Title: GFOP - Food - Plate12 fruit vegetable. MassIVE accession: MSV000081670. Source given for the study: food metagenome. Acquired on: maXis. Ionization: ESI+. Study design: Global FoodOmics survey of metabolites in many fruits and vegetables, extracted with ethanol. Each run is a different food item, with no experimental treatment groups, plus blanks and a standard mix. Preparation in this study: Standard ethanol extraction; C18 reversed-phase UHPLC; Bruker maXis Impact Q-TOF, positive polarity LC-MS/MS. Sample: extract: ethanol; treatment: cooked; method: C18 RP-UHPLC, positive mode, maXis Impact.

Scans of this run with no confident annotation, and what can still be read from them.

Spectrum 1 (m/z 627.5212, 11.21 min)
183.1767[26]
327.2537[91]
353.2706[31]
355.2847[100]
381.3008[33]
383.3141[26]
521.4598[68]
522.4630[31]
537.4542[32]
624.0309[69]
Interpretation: Unassigned.

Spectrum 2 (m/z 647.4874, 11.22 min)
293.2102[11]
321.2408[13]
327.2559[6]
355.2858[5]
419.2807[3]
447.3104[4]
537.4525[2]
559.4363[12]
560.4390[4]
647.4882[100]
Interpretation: Unknown.

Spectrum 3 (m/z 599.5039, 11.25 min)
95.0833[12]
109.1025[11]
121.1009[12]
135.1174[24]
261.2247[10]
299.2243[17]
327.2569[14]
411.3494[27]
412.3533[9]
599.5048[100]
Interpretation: Ion formula probably C39H67O4+.

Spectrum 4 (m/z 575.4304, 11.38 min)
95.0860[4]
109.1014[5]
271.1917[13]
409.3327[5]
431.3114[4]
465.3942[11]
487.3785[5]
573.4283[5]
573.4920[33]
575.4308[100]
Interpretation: By mass alone: 109.1014 C8H13+, 95.0860 C7H11+.

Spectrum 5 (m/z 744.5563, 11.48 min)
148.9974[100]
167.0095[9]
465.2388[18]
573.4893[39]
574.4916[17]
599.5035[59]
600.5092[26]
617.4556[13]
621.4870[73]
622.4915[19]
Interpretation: Ion formula probably C41H79NO8P+. Another ion of the same compound would help confirm this.

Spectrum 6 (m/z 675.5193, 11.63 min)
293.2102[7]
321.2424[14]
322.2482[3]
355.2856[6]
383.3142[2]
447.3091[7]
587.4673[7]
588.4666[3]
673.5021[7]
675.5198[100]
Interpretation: Ion formula probably C39H72NaO7+.

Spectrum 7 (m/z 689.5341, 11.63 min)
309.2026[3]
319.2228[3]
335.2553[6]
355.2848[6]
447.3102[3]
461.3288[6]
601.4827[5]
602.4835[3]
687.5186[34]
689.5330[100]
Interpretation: Ion formula probably C40H74NaO7+.

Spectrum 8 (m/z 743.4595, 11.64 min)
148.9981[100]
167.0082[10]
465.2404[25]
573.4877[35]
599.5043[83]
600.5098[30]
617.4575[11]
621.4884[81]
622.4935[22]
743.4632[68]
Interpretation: Formula candidates: C41H69NaO8P+, score 0.17.
